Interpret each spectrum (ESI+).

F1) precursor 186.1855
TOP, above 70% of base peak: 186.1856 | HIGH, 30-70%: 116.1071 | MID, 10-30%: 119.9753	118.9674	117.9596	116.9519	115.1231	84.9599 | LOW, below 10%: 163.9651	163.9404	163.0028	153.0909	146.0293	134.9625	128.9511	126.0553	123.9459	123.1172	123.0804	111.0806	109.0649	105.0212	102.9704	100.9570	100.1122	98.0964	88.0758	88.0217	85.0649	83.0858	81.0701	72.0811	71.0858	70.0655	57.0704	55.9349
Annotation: Likely formula C11H23NO ([M+H]+, ion C11H24NO+). Elutes at 4.8 min.

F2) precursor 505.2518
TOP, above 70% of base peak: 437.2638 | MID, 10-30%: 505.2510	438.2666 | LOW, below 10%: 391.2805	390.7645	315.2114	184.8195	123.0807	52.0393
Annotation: By mass alone: 123.0807 C8H11O+. Ranked ion formulas (unconfirmed): C30H37N2O3S+ (score 0.11, explains 64%). Elutes at 5.0 min.

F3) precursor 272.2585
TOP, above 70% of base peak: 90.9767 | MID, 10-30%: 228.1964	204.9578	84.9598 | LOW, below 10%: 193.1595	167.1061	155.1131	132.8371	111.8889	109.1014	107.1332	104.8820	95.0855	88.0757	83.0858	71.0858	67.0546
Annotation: Ion formula C16H34NO2+; adduct and structure open. Some main peaks are unassigned, so the spectrum may be mixed. Elutes at 4.8 min.

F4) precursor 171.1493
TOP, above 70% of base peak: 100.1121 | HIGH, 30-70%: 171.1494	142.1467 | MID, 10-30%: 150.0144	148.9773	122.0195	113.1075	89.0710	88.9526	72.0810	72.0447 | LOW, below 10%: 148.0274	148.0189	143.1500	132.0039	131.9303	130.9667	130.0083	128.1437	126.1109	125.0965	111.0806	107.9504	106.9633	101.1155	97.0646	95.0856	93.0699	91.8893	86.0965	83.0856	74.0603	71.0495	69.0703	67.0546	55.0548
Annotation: Likely formula C9H18N2O ([M+H]+, ion C9H19N2O+). Elutes at 4.8 min.
Peak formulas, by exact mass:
  55.0548 = C4H7+
  67.0546 = C5H7+
  69.0703 = C5H9+
  72.0447 = C3H6NO+ (loss of C6H13N)
  72.0810 = C4H10N+ (loss of C5H9NO)
  83.0856 = C6H11+ (loss of C3H8N2O)
  86.0965 = C5H12N+ (loss of C4H7NO)
  89.0710 = C3H9N2O+ (loss of C6H10)
  93.0699 = C7H9+ (loss of C2H10N2O)
  100.1121 = C6H14N+ (loss of C3H5NO)
  111.0806 = C7H11O+ (loss of C2H8N2)
  113.1075 = C6H13N2+ (loss of C3H6O)
  125.0965 = C8H13O+ (loss of CH6N2)
  128.1437 = C8H18N+ (loss of HNCO)
  171.1494 = C9H19N2O+ precursor

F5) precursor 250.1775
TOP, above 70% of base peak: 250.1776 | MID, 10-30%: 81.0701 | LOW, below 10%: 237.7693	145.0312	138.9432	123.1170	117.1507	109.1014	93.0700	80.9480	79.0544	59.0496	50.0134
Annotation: Best ion formula, uncertain: C13H25NNaO2+. This ion alone may not settle the call. Elutes at 4.8 min.
Peak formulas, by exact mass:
  59.0496 = C3H7O+
  79.0544 = C6H7+
  81.0701 = C6H9+
  93.0700 = C7H9+
  109.1014 = C8H13+
  123.1170 = C9H15+
  250.1776 = C13H25NNaO2+ precursor

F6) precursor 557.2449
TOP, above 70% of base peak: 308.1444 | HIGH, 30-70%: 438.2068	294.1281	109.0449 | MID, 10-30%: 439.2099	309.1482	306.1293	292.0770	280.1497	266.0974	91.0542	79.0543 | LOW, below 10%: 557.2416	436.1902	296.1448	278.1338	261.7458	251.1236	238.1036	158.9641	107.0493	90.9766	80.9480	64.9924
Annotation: Likely formula C33H33FN2O5 ([M+H]+, ion C33H34FN2O5+). Elutes at 4.8 min.
Candidates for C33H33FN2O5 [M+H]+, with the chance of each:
  0.16 CC(C)C1(C(=O)Nc2ccccc2)C(=O)N(CCC2CC(O)CC(=O)O2)C(c2ccc(F)cc2)=C1c1ccccc1
  0.05 CC(C)c1c(OC(=O)Nc2ccccc2)c(-c2ccccc2)c(-c2ccc(F)cc2)n1CCC1CC(O)CC(=O)O1
  0.03 CC(C)c1c(C(=O)Nc2ccccc2)c(-c2ccccc2O)c(-c2ccc(F)cc2)n1CCC1CC(O)CC(=O)O1 (in silico)
  0.76 other
Peak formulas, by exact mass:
  79.0543 = C6H7+
  91.0542 = C7H7+
  107.0493 = C7H7O+
  109.0449 = C7H6F+
  238.1036 = C16H13FN+
  251.1236 = C18H16F+
  278.1338 = C19H17FN+
  280.1497 = C19H19FN+
  294.1281 = C22H16N+
  296.1448 = C19H19FNO+
  306.1293 = C20H17FNO+
  436.1902 = C29H26NO3+
  557.2416 = C33H34FN2O5+ precursor

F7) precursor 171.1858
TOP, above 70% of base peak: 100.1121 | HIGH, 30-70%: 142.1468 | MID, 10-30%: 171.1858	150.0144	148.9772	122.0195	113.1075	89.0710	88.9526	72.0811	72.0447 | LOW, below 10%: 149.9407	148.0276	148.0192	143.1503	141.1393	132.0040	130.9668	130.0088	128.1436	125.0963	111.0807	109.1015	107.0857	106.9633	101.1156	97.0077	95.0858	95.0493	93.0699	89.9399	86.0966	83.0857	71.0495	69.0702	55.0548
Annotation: Likely formula C10H22N2 ([M+H]+, ion C10H23N2+). Elutes at 4.8 min.
Peak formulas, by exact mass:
  69.0702 = C5H9+
  72.0811 = C4H10N+ (loss of C6H13N)
  83.0857 = C6H11+ (loss of C4H12N2)
  86.0966 = C5H12N+ (loss of C5H11N)
  100.1121 = C6H14N+ (loss of C4H9N)
  113.1075 = C6H13N2+ (loss of C4H10)
  128.1436 = C8H18N+ (loss of C2H5N)
  171.1858 = C10H23N2+ precursor

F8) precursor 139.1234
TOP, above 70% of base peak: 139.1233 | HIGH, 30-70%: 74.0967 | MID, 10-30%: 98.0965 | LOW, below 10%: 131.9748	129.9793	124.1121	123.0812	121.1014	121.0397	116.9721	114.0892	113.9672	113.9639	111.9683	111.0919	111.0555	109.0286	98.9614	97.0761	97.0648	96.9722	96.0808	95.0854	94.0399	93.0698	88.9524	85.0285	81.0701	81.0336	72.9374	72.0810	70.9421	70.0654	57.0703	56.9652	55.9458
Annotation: Best ion formula, uncertain: C8H15N2+. This scan alone may not settle the call. Elutes at 4.8 min.
Peak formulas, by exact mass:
  57.0703 = C4H9+ (loss of C4H6N2)
  70.0654 = C4H8N+ (loss of C4H7N)
  72.0810 = C4H10N+ (loss of C4H5N)
  74.0967 = C4H12N+ (loss of C4H3N)
  81.0701 = C6H9+ (loss of C2H6N2)
  93.0698 = C7H9+ (loss of CH6N2)
  95.0854 = C7H11+ (loss of CH4N2)
  96.0808 = C6H10N+ (loss of C2H5N)
  97.0761 = C5H9N2+ (loss of C3H6)
  98.0965 = C6H12N+ (loss of C2H3N)
  111.0919 = C6H11N2+ (loss of C2H4)
  139.1233 = C8H15N2+ precursor

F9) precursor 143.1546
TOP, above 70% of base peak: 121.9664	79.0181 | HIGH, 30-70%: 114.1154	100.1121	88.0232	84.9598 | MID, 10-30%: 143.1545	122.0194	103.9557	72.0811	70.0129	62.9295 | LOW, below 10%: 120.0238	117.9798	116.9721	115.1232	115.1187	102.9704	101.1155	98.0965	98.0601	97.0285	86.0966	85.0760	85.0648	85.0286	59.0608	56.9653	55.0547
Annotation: Likely formula C8H18N2 ([M+H]+, ion C8H19N2+). Some main peaks are unassigned, so the spectrum may be mixed. Elutes at 4.9 min.

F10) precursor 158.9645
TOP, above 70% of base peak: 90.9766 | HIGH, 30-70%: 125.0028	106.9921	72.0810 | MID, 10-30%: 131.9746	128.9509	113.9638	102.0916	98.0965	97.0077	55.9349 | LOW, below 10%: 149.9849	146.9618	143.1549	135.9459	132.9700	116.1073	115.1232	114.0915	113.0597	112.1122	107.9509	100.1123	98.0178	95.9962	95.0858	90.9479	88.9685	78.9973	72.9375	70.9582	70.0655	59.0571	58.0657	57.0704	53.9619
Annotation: Unassigned. Elutes at 4.9 min.

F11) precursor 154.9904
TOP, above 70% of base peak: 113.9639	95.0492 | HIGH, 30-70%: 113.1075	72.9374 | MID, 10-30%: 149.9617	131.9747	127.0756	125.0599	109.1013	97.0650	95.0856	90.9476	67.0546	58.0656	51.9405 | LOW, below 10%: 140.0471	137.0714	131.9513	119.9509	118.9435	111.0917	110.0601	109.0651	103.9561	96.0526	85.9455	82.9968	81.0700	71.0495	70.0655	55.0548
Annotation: Probably not a sample metabolite as such: iron adduct ion, FeC4H7N2O+. This scan alone may not settle the call. Elutes at 5.0 min.

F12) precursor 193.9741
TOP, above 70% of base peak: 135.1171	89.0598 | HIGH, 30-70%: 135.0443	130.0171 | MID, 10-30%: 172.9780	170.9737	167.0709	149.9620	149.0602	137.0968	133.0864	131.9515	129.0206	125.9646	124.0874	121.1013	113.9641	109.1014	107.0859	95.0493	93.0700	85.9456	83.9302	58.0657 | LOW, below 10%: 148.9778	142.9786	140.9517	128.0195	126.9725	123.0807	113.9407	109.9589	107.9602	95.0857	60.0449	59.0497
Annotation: Unknown. Elutes at 4.8 min.

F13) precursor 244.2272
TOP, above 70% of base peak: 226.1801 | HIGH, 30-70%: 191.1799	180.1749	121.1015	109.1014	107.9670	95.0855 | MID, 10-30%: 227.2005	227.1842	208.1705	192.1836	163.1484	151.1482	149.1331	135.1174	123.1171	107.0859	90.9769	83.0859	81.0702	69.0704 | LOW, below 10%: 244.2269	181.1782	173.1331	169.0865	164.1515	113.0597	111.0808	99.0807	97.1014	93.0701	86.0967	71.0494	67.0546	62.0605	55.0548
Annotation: Ion formula C14H30NO2+; adduct and structure open. Elutes at 4.9 min.
Peak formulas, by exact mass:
  55.0548 = C4H7+
  67.0546 = C5H7+
  69.0704 = C5H9+
  71.0494 = C4H7O+
  81.0702 = C6H9+
  83.0859 = C6H11+
  93.0701 = C7H9+
  95.0855 = C7H11+
  97.1014 = C7H13+
  99.0807 = C6H11O+
  107.0859 = C8H11+
  109.1014 = C8H13+
  111.0808 = C7H11O+
  113.0597 = C6H9O2+
  121.1015 = C9H13+
  123.1171 = C9H15+
  149.1331 = C11H17+ (loss of C3H13NO2)
  151.1482 = C11H19+ (loss of C3H11NO2)
  163.1484 = C12H19+ (loss of C2H11NO2)
  180.1749 = C12H22N+ (loss of C2H8O2)
  191.1799 = C14H23+ (loss of 2 H2O + NH3)
  227.2005 = C14H27O2+ (loss of NH3)
  244.2269 = C14H30NO2+ precursor

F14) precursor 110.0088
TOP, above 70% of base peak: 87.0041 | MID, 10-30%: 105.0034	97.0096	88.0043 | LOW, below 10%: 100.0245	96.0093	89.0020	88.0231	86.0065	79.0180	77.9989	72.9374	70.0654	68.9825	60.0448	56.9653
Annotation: Probably not a sample metabolite as such: magnesium adduct ion, MgC3H4NO2+. Elutes at 4.9 min.

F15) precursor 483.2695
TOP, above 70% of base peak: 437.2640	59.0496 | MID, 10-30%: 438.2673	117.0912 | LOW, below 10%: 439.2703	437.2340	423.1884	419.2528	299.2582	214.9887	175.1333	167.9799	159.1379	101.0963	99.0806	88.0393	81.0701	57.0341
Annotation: Mass differences fit CH2O2 to 437.2640. Ranked ion formulas (unconfirmed): C24H39N2O8+ (score 0.73, explains 82%). If C24H39N2O8+: peaks explained: 437.2640 C23H37N2O6+, 299.2582 C18H35O3+, 175.1333 C9H19O3+, 117.0912 C6H13O2+, 101.0963 C6H13O+, 59.0496 C3H7O+, 57.0341 C3H5O+. Elutes at 4.9 min.

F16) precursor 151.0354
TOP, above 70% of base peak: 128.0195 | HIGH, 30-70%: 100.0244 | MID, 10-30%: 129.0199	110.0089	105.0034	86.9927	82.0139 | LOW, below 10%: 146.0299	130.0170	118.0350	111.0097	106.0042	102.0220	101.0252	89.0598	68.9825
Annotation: Probably not a sample metabolite as such: magnesium adduct ion, MgC5H7N2O2+. Elutes at 4.8 min.

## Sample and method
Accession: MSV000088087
